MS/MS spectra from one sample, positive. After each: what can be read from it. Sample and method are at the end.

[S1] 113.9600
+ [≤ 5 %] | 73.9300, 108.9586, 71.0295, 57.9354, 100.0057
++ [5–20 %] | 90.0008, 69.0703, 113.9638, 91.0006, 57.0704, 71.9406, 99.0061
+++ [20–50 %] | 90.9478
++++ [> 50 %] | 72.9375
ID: Likely inorganic or metal-containing ion. (p = 0.80). RT = 8.3 min

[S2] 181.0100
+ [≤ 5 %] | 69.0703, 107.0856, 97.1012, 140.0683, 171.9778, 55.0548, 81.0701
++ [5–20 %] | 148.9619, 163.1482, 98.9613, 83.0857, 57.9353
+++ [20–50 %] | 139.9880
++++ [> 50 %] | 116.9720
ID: Likely inorganic or metal-containing ion. (p = 0.80). RT = 8.3 min

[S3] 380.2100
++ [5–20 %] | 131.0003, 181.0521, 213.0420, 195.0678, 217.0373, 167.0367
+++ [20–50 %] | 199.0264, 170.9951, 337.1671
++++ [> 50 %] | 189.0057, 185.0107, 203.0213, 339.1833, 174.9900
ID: Likely metal adduct ion. (p = 0.87). RT = 8.3 min

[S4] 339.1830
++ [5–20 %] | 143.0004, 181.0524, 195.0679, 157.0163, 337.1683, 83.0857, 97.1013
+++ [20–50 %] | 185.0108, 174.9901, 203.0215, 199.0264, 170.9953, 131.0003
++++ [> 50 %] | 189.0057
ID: By mass alone: 97.1013 C7H13+, 83.0857 C6H11+. RT = 8.3 min

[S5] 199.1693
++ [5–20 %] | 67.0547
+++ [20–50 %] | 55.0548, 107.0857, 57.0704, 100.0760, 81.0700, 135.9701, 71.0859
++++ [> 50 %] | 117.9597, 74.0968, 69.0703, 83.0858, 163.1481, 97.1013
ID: Composition C12H23O2+; not identified further. (p = 1.00). RT = 8.4 min

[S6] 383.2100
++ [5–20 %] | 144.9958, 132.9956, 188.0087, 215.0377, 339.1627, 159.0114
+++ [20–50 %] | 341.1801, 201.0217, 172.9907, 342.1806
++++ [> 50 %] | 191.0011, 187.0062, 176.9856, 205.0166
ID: Candidate ion formulas, none certain: C17H35O7S+ (64% of fragment height). RT = 8.4 min

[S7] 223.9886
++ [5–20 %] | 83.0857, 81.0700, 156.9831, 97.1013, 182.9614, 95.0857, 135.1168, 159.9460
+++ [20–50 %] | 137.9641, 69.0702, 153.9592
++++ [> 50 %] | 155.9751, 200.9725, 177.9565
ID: Likely inorganic or metal-containing ion. (p = 0.80). RT = 8.4 min

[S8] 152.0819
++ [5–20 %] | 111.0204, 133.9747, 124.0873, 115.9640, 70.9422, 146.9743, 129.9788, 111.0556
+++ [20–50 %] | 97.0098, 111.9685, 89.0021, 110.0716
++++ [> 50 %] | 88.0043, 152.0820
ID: Ion formula probably C7H10N3O+. RT = 8.4 min

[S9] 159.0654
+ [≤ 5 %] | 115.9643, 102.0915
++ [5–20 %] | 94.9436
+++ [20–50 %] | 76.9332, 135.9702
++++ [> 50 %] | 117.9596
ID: Likely inorganic or metal-containing ion. (p = 0.80). RT = 8.4 min

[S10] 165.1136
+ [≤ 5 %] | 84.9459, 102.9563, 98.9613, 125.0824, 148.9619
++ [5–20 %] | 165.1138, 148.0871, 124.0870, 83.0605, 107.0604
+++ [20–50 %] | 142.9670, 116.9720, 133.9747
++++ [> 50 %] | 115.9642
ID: Composition C8H13N4+; not identified further. A better scan would help confirm this. Much of the strong signal is not assigned to this ion. RT = 8.4 min

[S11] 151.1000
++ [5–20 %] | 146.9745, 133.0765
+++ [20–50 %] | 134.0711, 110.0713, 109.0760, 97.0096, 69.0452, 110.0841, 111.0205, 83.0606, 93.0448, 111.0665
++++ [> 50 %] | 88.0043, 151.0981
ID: Fragment formulas: 134.0711 C7H8N3+, 110.0713 C5H8N3+, 109.0760 C6H9N2+, 69.0452 C3H5N2+. Ion formula probably C7H11N4+. (p = 0.85). RT = 8.4 min

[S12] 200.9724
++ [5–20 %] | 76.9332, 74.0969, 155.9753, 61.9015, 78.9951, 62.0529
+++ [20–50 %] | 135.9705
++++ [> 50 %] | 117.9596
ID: Likely inorganic or metal-containing ion. (p = 0.80). RT = 8.5 min

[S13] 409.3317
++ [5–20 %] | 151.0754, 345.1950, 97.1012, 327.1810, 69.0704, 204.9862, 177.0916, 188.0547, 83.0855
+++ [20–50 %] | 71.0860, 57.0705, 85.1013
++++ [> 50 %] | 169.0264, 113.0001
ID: By mass alone: 97.1012 C7H13+, 85.1013 C6H13+, 83.0855 C6H11+, 71.0860 C5H11+, 69.0704 C5H9+. RT = 8.5 min

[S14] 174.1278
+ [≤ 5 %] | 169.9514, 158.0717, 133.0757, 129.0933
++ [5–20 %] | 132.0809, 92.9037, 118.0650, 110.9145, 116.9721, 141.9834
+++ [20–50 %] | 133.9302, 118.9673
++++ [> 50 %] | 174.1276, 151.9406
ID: Composition C12H16N+; not identified further. A better scan would help confirm this. RT = 8.5 min

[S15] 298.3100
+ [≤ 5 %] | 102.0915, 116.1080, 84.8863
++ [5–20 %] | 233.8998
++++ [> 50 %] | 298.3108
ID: C19H40NO+; most likely C19H39NO as [M+H]+. No structure assigned. RT = 8.5 min

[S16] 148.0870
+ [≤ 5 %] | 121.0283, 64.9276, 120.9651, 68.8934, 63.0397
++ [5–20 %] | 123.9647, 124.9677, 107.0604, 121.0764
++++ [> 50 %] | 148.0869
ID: Main product ions: 121.0764 C7H9N2+, 107.0604 C6H7N2+. Ion formula probably C8H10N3+. RT = 8.6 min

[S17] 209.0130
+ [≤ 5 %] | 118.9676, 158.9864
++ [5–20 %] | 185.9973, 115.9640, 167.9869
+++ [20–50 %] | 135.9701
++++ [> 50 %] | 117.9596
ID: Likely inorganic or metal-containing ion. (p = 0.80). RT = 8.6 min

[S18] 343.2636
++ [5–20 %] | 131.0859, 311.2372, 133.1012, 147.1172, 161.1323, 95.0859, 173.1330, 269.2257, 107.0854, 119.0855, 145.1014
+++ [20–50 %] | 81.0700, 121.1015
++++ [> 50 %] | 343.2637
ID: Main product ions: 121.1015 C9H13+, 81.0700 C6H9+. Ion formula probably C23H35O2+. (p = 0.78). RT = 8.6 min

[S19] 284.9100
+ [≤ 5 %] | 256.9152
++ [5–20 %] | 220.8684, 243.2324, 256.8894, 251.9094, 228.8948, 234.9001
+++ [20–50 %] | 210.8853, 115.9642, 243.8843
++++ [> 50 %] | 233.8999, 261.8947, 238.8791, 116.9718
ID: Likely inorganic or metal-containing ion. (p = 0.80). RT = 8.6 min

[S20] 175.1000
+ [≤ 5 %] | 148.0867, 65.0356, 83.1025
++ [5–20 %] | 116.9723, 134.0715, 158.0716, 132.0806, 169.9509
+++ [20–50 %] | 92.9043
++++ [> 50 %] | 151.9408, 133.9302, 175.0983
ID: By mass alone: 158.0716 C9H8N3+, 134.0715 C7H8N3+, 132.0806 C9H10N+. RT = 8.6 min

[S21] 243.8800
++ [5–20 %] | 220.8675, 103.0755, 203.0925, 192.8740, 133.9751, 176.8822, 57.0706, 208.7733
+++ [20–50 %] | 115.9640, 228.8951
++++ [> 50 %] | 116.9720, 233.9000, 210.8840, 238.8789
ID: Likely inorganic or metal-containing ion. (p = 0.80). RT = 8.6 min

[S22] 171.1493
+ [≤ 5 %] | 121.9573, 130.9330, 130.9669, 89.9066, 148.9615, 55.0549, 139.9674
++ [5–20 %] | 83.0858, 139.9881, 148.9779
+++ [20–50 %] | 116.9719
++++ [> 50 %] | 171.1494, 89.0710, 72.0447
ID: [M+H]+ of C9H18N2O; best candidate, uncertain: 3-Cyclohexyl-1,1-dimethylurea, CN(C)C(=O)NC1CCCCC1. (p = 0.57). RT = 8.6 min.
Structure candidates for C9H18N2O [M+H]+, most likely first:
0.57 3-Cyclohexyl-1,1-dimethylurea, CN(C)C(=O)NC1CCCCC1
0.43 something else

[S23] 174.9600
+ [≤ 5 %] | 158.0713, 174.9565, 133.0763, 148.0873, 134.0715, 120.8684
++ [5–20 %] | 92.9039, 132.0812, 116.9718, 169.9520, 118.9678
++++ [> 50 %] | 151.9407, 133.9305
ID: Likely inorganic or metal-containing ion. A better scan would help confirm this. (p = 0.78). RT = 8.7 min

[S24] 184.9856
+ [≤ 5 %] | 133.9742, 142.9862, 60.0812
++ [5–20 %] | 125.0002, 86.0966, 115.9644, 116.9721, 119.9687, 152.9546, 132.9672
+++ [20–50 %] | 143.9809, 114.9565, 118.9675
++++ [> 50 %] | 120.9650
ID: Likely inorganic or metal-containing ion. (p = 0.80). RT = 8.7 min

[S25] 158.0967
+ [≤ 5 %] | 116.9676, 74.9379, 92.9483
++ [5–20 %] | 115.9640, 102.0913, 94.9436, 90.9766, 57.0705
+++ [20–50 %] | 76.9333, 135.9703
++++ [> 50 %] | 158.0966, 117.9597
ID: Likely inorganic or metal-containing ion. (p = 0.80). RT = 8.7 min

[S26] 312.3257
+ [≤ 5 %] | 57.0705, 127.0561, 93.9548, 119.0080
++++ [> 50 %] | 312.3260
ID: Composition C20H42NO+; not identified further. RT = 8.8 min

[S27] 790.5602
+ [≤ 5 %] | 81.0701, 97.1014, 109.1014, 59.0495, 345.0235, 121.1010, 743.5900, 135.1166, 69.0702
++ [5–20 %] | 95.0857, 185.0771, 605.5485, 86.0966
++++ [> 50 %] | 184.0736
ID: C42H81NO10P+; most likely C42H80NO10P as [M+H]+. No structure assigned. Likely class: Glycerophospholipids. (p = 0.89). RT = 8.8 min

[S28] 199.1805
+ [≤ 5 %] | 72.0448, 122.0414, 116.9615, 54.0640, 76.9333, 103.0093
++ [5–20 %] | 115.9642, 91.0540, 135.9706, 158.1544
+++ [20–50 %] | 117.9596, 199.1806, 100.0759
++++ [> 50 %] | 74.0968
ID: C11H23N2O+; most likely C11H22N2O as [M+H]+. No structure assigned. (p = 0.76). RT = 8.8 min.
Structure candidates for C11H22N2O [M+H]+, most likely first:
0.49 3-cyclohexyl-1,1-diethylurea, CCN(CC)C(=O)NC1CCCCC1
0.51 something else

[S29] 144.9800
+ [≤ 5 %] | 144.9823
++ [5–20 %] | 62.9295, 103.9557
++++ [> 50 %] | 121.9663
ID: Likely inorganic or metal-containing ion. A better scan would help confirm this. (p = 0.78). RT = 8.8 min

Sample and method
Species: Mus musculus
MS platform: Q Exactive
Preparation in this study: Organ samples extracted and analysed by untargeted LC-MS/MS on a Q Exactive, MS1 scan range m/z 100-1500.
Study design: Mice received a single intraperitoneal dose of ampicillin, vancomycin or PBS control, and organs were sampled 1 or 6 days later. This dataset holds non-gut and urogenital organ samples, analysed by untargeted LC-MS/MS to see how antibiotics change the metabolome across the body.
Sex: female
Material: spleen
Dataset: ABX 3D Mouse Plates 22-28
